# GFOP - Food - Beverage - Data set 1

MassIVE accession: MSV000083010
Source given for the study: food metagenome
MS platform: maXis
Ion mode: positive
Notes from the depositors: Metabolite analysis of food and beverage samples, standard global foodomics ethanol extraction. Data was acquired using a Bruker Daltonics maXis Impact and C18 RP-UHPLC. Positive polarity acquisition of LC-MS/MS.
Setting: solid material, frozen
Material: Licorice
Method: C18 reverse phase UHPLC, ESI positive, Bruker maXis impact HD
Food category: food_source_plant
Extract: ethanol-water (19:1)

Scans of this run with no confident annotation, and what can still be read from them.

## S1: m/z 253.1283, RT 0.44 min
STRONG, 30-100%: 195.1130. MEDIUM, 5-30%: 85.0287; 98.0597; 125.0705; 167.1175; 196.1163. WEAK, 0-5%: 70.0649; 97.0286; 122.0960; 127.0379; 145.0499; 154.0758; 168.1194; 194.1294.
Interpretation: The ion is C10H21O7+. This scan alone may not settle the call. Much of the strong signal is not assigned to this ion.

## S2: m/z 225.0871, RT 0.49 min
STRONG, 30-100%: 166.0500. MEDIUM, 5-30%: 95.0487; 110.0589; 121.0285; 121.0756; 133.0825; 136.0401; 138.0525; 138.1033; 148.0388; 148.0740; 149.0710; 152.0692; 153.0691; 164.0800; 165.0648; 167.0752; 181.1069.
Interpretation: C10H13N2O4+; most likely C10H12N2O4 as [M+H]+. No structure assigned.
Peak formulas, by exact mass: 95.0487: C6H7O+; 110.0589: C6H8NO+; 121.0285: C7H5O2+; 121.0756: C7H9N2+; 148.0388: C8H6NO2+ (loss of C2H7NO2); 149.0710: C8H9N2O+ (loss of C2H4O3); 165.0648: C8H9N2O2+ (loss of C2H4O2); 166.0500: C8H8NO3+ (loss of C2H5NO)

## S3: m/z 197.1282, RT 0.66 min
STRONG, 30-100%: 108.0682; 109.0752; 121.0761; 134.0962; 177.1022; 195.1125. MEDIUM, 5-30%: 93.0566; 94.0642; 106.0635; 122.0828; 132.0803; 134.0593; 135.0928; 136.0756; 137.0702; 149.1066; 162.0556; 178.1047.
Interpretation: Tentative composition C10H17N2O2+.
Peak formulas, by exact mass: 93.0566: C6H7N+•; 94.0642: C6H8N+; 108.0682: C6H8N2+•; 109.0752: C6H9N2+ (loss of C4H8O2); 121.0761: C7H9N2+ (loss of C3H8O2); 122.0828: C7H10N2+•; 132.0803: C9H10N+ (loss of CH7NO2); 134.0593: C8H8NO+ (loss of C2H9NO); 134.0962: C9H12N+ (loss of CH5NO2); 136.0756: C8H10NO+ (loss of C2H7NO); 137.0702: C7H9N2O+ (loss of C3H8O); 149.1066: C9H13N2+ (loss of CH4O2)

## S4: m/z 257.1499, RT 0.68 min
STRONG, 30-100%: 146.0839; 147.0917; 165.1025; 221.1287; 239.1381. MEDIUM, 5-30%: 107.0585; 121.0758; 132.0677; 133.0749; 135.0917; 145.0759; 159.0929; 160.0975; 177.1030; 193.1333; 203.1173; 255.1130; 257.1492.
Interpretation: Tentatively 4-[5-(3,4-dihydroxybutyl)pyrazin-2-yl]butane-1,2-diol, OCC(O)CCc1cnc(CCC(O)CO)cn1 or a related isomer (C12H20N2O4, [M+H]+).
Candidates for C12H20N2O4 [M+H]+, with the chance of each: 0.24 4-[5-(3,4-dihydroxybutyl)pyrazin-2-yl]butane-1,2-diol, OCC(O)CCc1cnc(CCC(O)CO)cn1; 0.76 other
Peak formulas, by exact mass: 121.0758: C7H9N2+; 132.0677: C8H8N2+•; 133.0749: C8H9N2+; 135.0917: C8H11N2+; 145.0759: C9H9N2+; 146.0839: C9H10N2+•; 147.0917: C9H11N2+; 160.0975: C7H14NO3+ (loss of C5H7NO); 165.1025: C9H13N2O+ (loss of C3H8O3); 193.1333: C11H17N2O+ (loss of CH2O2 + H2O); 203.1173: C12H15N2O+ (loss of 3 H2O); 221.1287: C12H17N2O2+ (loss of 2 H2O); 239.1381: C12H19N2O3+ (loss of H2O); 257.1492: C12H21N2O4+ precursor

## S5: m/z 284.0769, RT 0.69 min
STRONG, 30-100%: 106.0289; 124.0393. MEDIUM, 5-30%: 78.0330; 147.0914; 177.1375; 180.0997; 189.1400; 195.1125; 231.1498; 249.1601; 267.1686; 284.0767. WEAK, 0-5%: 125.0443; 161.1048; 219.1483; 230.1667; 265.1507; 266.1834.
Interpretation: Tentative composition C12H14NO7+. This scan alone may not settle the call.
Candidates for C12H13NO7 [M+H]+, with the chance of each: 0.19 O=C(OCC(O)C1OC(O)C(O)=C1O)c1cccnc1; 0.81 other
Peak formulas, by exact mass: 78.0330: C5H4N+; 106.0289: C6H4NO+; 124.0393: C6H6NO2+; 284.0767: C12H14NO7+ precursor

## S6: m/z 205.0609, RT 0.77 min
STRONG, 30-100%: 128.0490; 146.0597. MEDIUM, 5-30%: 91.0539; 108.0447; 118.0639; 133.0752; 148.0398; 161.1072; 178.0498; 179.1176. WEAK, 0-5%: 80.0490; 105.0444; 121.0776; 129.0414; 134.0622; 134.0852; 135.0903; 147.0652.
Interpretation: C10H9N2O3+; most likely C10H8N2O3 as [M+H]+. No structure assigned.
Peak formulas, by exact mass: 91.0539: C7H7+; 108.0447: C6H6NO+ (loss of C4H3NO2); 128.0490: C9H6N+ (loss of CH3NO3); 133.0752: C8H9N2+ (loss of C2O3); 146.0597: C9H8NO+ (loss of CHNO2); 148.0398: C8H6NO2+ (loss of C2H3NO); 178.0498: C9H8NO3+ (loss of HCN)

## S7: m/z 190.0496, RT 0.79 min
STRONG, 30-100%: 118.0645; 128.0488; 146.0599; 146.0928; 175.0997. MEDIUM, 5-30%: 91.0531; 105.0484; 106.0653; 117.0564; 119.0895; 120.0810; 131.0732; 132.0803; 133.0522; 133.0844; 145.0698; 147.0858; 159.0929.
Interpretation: C10H8NO3+; most likely C10H7NO3 as [M+H]+. No structure assigned. Much of the strong signal is not assigned to this ion.

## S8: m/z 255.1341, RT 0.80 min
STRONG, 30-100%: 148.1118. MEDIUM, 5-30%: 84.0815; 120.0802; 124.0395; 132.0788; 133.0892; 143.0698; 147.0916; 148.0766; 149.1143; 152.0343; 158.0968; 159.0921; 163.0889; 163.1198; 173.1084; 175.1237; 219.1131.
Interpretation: Tentative composition C12H19N2O4+.
Candidates for C12H18N2O4 [M+H]+, with the chance of each: 0.24 pyrraline, NC(CCCCn1c(C=O)ccc1CO)C(=O)O; 0.76 other
Peak formulas, by exact mass: 84.0815: C5H10N+; 120.0802: C8H10N+; 124.0395: C6H6NO2+; 133.0892: C9H11N+•; 143.0698: C7H11O3+; 147.0916: C9H11N2+; 148.1118: C10H14N+; 152.0343: C7H6NO3+; 158.0968: C11H12N+ (loss of CH7NO4); 159.0921: C10H11N2+ (loss of C2H8O4); 219.1131: C12H15N2O2+ (loss of 2 H2O)

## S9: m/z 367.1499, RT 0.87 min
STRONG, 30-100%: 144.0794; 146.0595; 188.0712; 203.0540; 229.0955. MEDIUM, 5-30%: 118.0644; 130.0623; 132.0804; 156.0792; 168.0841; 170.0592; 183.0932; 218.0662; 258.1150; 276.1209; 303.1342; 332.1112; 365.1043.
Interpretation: [M+H]+ of C17H22N2O7; best candidate, uncertain: 1-beta-D-Glucopyranosyl-L-tryptophan, NC(Cc1cn(C2OC(CO)C(O)C(O)C2O)c2ccccc12)C(=O)O.
Candidates for C17H22N2O7 [M+H]+, with the chance of each: 0.69 1-beta-D-Glucopyranosyl-L-tryptophan, NC(Cc1cn(C2OC(CO)C(O)C(O)C2O)c2ccccc12)C(=O)O; 0.09 Tryptophan 2-C-mannoside, NC(Cc1c(C2OC(CO)C(O)C(O)C2O)[nH]c2ccccc12)C(=O)O; 0.22 other
Peak formulas, by exact mass: 118.0644: C8H8N+; 132.0804: C9H10N+; 146.0595: C9H8NO+; 170.0592: C11H8NO+; 188.0712: C11H10NO2+; 203.0540: C8H11O6+; 218.0662: C8H12NO6+; 303.1342: C16H19N2O4+ (loss of CH2O2 + H2O); 332.1112: C17H18NO6+ (loss of H2O + NH3)

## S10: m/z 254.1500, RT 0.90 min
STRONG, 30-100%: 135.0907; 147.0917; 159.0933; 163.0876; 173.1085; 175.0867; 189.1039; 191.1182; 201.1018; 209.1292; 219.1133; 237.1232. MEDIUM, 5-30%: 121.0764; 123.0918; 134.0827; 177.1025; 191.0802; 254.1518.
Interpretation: C12H20N3O3+; most likely C12H19N3O3 as [M+H]+. No structure assigned.
Peak formulas, by exact mass: 121.0764: C7H9N2+; 123.0918: C7H11N2+; 134.0827: C8H10N2+•; 135.0907: C8H11N2+; 147.0917: C9H11N2+; 175.0867: C10H11N2O+ (loss of C2H9NO2); 177.1025: C10H13N2O+ (loss of C2H7NO2); 191.1182: C11H15N2O+ (loss of CH5NO2); 201.1018: C12H13N2O+ (loss of 2 H2O + NH3); 219.1133: C12H15N2O2+ (loss of H2O + NH3); 237.1232: C12H17N2O3+ (loss of NH3); 254.1518: C12H20N3O3+ precursor

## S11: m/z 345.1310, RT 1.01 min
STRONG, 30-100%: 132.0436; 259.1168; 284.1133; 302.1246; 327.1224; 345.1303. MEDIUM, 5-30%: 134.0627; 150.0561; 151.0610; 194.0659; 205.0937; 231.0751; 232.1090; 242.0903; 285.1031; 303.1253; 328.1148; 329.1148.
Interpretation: Losses from the precursor: HNCO to 302.1246. By mass alone: 151.0610 C6H7N4O+. No confident formula. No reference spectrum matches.

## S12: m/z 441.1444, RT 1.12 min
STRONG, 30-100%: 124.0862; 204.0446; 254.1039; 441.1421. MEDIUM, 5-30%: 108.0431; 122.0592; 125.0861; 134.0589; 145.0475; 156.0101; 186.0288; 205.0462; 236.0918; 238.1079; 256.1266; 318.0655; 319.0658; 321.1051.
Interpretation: Likely Cc1cc(C)nc(NS(=O)(=O)c2ccc(NC3OC(CO)C(O)C(O)C3O)cc2)n1 (C18H24N4O7S, [M+H]+). Class: Benzene and substituted derivatives.
Candidates for C18H24N4O7S [M+H]+, with the chance of each: 0.75 Cc1cc(C)nc(NS(=O)(=O)c2ccc(NC3OC(CO)C(O)C(O)C3O)cc2)n1; 0.25 other
Peak formulas, by exact mass: 108.0431: C4H4N4+•; 122.0592: C7H8NO+; 124.0862: C6H10N3+ (*Nc1nc(C)cc(C)n1); 156.0101: C4H4N4OS+•; 236.0918: C12H14NO4+; 238.1079: C12H16NO4+; 318.0655: C15H14N2O4S+•; 441.1421: C18H25N4O7S+ precursor

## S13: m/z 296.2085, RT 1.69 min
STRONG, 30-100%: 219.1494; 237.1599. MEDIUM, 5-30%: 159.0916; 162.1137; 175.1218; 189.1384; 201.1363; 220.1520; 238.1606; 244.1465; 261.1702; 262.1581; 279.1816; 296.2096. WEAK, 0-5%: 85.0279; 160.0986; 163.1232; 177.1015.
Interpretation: Tentative composition C14H26N5O2+.
Peak formulas, by exact mass: 85.0279: C4H5O2+; 159.0916: C10H11N2+; 163.1232: C10H15N2+; 175.1218: C11H15N2+; 177.1015: C10H13N2O+; 189.1384: C12H17N2+; 219.1494: C13H19N2O+ (loss of CH7N3O); 237.1599: C13H21N2O2+ (loss of CH5N3); 261.1702: C14H21N4O+ (loss of H2O + NH3); 279.1816: C14H23N4O2+ (loss of NH3); 296.2096: C14H26N5O2+ precursor

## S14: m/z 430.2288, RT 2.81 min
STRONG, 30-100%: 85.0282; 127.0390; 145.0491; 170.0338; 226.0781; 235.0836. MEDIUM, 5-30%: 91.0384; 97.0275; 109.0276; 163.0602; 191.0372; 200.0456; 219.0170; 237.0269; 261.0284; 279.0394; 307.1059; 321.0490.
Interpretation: The ion is C17H36NO11+. This scan alone may not settle the call.
Peak formulas, by exact mass: 85.0282: C4H5O2+; 91.0384: C3H7O3+; 97.0275: C5H5O2+; 109.0276: C6H5O2+; 127.0390: C6H7O3+; 145.0491: C6H9O4+; 163.0602: C6H11O5+; 235.0836: C12H13NO4+•

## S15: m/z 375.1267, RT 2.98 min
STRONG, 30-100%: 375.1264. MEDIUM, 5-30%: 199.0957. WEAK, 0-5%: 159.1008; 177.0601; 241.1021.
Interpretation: C14H24NaO10+; most likely C14H24O10 as [M+Na]+. No structure assigned.
Peak formulas, by exact mass: 159.1008: C8H15O3+; 199.0957: C10H15O4+; 375.1264: C14H24NaO10+ precursor

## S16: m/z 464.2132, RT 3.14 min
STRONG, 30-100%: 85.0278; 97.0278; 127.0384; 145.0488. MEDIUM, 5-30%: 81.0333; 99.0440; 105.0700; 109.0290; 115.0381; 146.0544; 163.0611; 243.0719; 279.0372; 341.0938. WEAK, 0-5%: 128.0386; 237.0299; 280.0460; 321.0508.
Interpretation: Tentatively OCC1OC(OCC2OC(OCCc3ccccc3)C(O)C(O)C2O)C(O)C(O)C1O or a related isomer (C20H30O11, [M+NH4]+).
Candidates for C20H30O11 [M+NH4]+, with the chance of each: 0.26 OCC1OC(OCC2OC(OCCc3ccccc3)C(O)C(O)C2O)C(O)C(O)C1O; 0.05 Phenethyl sophoroside, OCC1OC(OC2C(OCCc3ccccc3)OC(CO)C(O)C2O)C(O)C(O)C1O; 0.03 CC(OC1OC(COC2OC(CO)C(O)C(O)C2O)C(O)C(O)C1O)c1ccccc1; 0.66 other
Peak formulas, by exact mass: 81.0333: C5H5O+; 85.0278: C4H5O2+; 97.0278: C5H5O2+; 99.0440: C5H7O2+; 105.0700: C8H9+; 109.0290: C6H5O2+; 115.0381: C5H7O3+; 127.0384: C6H7O3+; 145.0488: C6H9O4+

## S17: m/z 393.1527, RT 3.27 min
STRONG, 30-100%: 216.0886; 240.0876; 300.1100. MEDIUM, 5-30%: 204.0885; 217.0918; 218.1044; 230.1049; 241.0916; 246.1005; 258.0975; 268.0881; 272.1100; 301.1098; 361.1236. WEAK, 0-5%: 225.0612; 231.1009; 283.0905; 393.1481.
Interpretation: [M+H]+ of C16H20N6O6; best candidate, uncertain: COC(=O)NC(C(=O)OC)C(O)Cc1c(C)nc2n(C)c3nc[nH]c3c(=O)n12.
Candidates for C16H20N6O6 [M+H]+, with the chance of each: 0.66 COC(=O)NC(C(=O)OC)C(O)Cc1c(C)nc2n(C)c3nc[nH]c3c(=O)n12; 0.03 COC(=O)NC(CC(O)c1c(C)nc2n(C)c3nc[nH]c3c(=O)n12)C(=O)OC (in silico); 0.31 other
Peak formulas, by exact mass: 204.0885: C9H10N5O+; 216.0886: C10H10N5O+; 240.0876: C12H10N5O+; 246.1005: C13H14N2O3+•; 361.1236: C15H17N6O5+ (loss of CH4O); 393.1481: C16H21N6O6+ precursor

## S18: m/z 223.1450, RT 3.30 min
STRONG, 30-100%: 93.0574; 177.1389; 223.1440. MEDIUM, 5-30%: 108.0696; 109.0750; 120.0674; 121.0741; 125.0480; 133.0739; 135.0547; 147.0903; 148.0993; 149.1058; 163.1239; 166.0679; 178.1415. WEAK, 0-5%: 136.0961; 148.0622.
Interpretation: Tentative composition C12H19N2O2+. This scan alone may not settle the call.
Peak formulas, by exact mass: 93.0574: C6H7N+•; 109.0750: C6H9N2+; 120.0674: C7H8N2+•; 135.0547: C7H7N2O+ (loss of C5H12O); 148.0993: C9H12N2+•; 177.1389: C11H17N2+ (loss of CH2O2); 223.1440: C12H19N2O2+ precursor

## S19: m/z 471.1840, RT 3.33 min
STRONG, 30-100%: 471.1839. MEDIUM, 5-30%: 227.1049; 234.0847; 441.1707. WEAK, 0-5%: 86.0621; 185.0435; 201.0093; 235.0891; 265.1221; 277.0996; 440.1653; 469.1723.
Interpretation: The ion is C20H32NaO11+. This scan alone may not settle the call.

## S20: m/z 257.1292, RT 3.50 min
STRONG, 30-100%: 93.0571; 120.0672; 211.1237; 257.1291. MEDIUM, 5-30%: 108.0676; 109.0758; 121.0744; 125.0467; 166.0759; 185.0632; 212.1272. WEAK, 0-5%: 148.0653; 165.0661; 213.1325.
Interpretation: The ion is C15H17N2O2+. This scan alone may not settle the call.
Peak formulas, by exact mass: 93.0571: C6H7N+•; 108.0676: C6H8N2+•; 109.0758: C6H9N2+; 120.0672: C7H8N2+•; 125.0467: C6H7NO2+•; 165.0661: C8H9N2O2+ (loss of C7H8); 257.1291: C15H17N2O2+ precursor

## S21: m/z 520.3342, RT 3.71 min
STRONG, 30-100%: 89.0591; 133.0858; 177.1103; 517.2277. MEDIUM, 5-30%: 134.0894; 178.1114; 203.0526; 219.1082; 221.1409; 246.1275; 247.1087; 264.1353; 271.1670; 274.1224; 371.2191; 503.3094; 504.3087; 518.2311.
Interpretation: The ion is C22H50NO12+. This scan alone may not settle the call.

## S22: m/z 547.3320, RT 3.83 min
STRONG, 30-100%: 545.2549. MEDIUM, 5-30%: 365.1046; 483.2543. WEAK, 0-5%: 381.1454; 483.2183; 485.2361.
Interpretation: The ion is C24H51O13+. This scan alone may not settle the call. Much of the strong signal is not assigned to this ion.

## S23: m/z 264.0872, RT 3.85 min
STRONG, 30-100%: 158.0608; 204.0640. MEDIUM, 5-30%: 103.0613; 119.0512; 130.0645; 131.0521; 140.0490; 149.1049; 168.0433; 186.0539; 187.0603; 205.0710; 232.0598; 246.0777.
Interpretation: Tentative composition C13H14NO5+. This scan alone may not settle the call.

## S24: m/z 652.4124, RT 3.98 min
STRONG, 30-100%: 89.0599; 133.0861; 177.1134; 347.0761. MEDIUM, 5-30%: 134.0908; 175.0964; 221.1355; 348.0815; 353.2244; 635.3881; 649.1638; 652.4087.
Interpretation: [M+NH4]+ of C28H58O15; best candidate, uncertain: HO-PEG14-OH, OCCOCCOCCOCCOCCOCCOCCOCCOCCOCCOCCOCCOCCOCCO.
Candidates for C28H58O15 [M+NH4]+, with the chance of each: 0.59 HO-PEG14-OH, OCCOCCOCCOCCOCCOCCOCCOCCOCCOCCOCCOCCOCCOCCO; 0.41 other
Peak formulas, by exact mass: 89.0599: C4H9O2+; 133.0861: C6H13O3+; 175.0964: C8H15O4+; 353.2244: C27H29+; 652.4087: C28H62NO15+ precursor

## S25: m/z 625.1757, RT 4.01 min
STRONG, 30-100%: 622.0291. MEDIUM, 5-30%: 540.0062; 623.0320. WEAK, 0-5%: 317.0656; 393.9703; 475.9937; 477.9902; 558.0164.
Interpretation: The ion is C28H33O16+. Much of the strong signal is not assigned to this ion.
